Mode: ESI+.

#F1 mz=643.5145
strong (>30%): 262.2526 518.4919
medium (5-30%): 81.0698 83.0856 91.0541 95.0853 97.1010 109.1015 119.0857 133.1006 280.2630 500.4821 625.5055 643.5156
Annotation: Mass differences fit H2O to 625.5055. C36H72N2O5P+; most likely C36H71N2O5P as [M+H]+. No structure assigned. Eluted at 19.0 min.
Candidates for C36H71N2O5P [M+H]+, with the chance of each: 57% CCCCCCCCCC=CCCC=CC(O)C(COP(=O)(O)CCN)NC(=O)CCCCCCCCCCCCCCC | 43% something else

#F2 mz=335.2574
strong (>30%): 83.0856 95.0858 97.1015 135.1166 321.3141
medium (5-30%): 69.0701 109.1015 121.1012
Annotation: Composition C21H35O3+; not identified further. A better scan would help confirm this. Eluted at 19.0 min.
Candidates for C21H34O3 [M+H]+, with the chance of each: 6% 3-[(Z)-hexadec-7-enyl]-4-methylfuran-2,5-dione, CCCCCCCCC=CCCCCCCC1=C(C)C(=O)OC1=O | 5% CCCC(C)CC(C)CC(C)C=C(C)c1oc(=O)c(C)c(O)c1C | 89% something else

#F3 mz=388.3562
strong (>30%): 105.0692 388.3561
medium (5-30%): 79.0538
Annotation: Main product ions: 105.0692 C8H9+, 79.0538 C6H7+. Ion formula probably C26H46NO+. Eluted at 17.3 min.

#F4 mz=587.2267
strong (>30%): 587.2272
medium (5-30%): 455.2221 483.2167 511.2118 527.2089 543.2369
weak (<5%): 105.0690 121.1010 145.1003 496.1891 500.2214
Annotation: Mass differences fit CO2 to 543.2369. Fragments with one fitting formula: 145.1003 C11H13+, 121.1010 C9H13+, 105.0690 C8H9+. Candidate ion formulas, none certain: C34H35O9+ (100% of fragment height). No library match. Eluted at 16.9 min.

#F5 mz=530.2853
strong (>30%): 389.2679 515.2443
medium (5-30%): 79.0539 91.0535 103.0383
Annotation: Mass differences fit C2H8NO4P to 389.2679. Fragments with one fitting formula: 103.0383 C4H7O3+, 91.0535 C7H7+, 79.0539 C6H7+. No formula scored well. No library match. Eluted at 16.7 min.

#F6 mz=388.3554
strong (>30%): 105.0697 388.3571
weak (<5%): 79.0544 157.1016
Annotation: Assigned ions: 157.1016 C12H13+, 105.0697 C8H9+. Ion formula probably C26H46NO+. Eluted at 17.8 min.

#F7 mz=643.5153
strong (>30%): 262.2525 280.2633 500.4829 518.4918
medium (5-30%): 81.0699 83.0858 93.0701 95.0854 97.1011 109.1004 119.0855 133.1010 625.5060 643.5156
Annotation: Mass differences fit H2O to 625.5060. Fragment formulas: 518.4918 C34H64NO2+, 500.4829 C34H62NO+, 262.2525 C18H32N+. C36H72N2O5P+; most likely C36H71N2O5P as [M+H]+. No structure assigned. Eluted at 18.5 min.
Candidates for C36H71N2O5P [M+H]+, with the chance of each: 57% CCCCCCCCCC=CCCC=CC(O)C(COP(=O)(O)CCN)NC(=O)CCCCCCCCCCCCCCC | 43% something else

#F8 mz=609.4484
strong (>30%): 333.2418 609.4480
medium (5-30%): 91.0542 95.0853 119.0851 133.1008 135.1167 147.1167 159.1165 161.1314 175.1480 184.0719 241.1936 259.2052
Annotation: Candidate ion formulas, none certain: C32H66O8P+ (100% of fragment height); C39H61O5+ (100% of fragment height); C34H61N2O7+ (100% of fragment height). If right, neutral C32H65O8P, [M+H]+. If C32H66O8P+: fragments: 333.2418 C21H33O3+, 259.2052 C18H27O+, 161.1314 C12H17+, 95.0853 C7H11+. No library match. Eluted at 17.3 min.

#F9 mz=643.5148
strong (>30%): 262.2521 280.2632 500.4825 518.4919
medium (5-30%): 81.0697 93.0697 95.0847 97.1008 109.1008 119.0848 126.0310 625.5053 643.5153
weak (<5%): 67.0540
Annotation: Mass differences fit H2O to 625.5053. Peaks explained: 518.4919 C34H64NO2+, 262.2521 C18H32N+. C36H72N2O5P+; most likely C36H71N2O5P as [M+H]+. No structure assigned. Eluted at 17.5 min.
Candidates for C36H71N2O5P [M+H]+, with the chance of each: 57% CCCCCCCCCC=CCCC=CC(O)C(COP(=O)(O)CCN)NC(=O)CCCCCCCCCCCCCCC | 43% something else

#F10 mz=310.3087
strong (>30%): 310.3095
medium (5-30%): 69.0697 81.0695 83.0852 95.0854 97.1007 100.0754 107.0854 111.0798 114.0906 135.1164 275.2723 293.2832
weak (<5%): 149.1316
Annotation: Mass differences fit NH3 to 293.2832, H2O + NH3 to 275.2723. Fragments: 293.2832 C20H37O+, 97.1007 C7H13+, 83.0852 C6H11+. C20H40NO+; most likely C20H39NO as [M+H]+. No structure assigned. Eluted at 17.3 min.

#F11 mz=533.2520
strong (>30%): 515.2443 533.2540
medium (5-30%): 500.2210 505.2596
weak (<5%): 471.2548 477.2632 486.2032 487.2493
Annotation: Mass differences fit CO to 505.2596. Assigned ions: 515.2443 C33H31N4O2+, 505.2596 C32H33N4O2+, 487.2493 C32H31N4O+, 471.2548 C32H31N4+. C33H33N4O3+; most likely C33H32N4O3 as [M+H]+. No structure assigned. Class: Tetrapyrroles and derivatives. Eluted at 16.8 min.

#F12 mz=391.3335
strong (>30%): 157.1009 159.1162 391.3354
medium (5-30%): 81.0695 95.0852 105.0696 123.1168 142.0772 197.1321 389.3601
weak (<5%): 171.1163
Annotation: Fragments with one fitting formula: 159.1162 C12H15+, 157.1009 C12H13+, 123.1168 C9H15+, 105.0696 C8H9+, 95.0852 C7H11+, 81.0695 C6H9+. Candidate ion formulas, none certain: C22H48O3P+ (91% of fragment height); C29H43+ (91% of fragment height). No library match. Eluted at 17.9 min.

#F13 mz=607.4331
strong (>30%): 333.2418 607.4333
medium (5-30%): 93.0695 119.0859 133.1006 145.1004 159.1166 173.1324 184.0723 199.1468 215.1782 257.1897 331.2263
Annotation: Ion formula probably C39H59O5+. Eluted at 18.3 min.

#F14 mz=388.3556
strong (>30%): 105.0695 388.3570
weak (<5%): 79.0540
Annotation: Assigned ions: 105.0695 C8H9+, 79.0540 C6H7+. Ion formula probably C26H46NO+. Eluted at 17.3 min.

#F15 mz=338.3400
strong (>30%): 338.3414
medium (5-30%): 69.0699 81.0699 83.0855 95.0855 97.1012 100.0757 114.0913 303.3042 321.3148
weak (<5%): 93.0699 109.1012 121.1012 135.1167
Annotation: Mass differences fit NH3 to 321.3148, H2O + NH3 to 303.3042. Main product ions: 321.3148 C22H41O+, 83.0855 C6H11+. C22H44NO+; most likely C22H43NO as [M+H]+. No structure assigned. Class: Fatty Acyls. Eluted at 18.9 min.

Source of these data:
Organism or sample type: Orbicella faveolata
MS platform: impact II
Preparation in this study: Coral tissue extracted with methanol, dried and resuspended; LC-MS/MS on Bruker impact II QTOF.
Sample metadata: setting: ECA; material: coral tissue extract; time: Summer
Data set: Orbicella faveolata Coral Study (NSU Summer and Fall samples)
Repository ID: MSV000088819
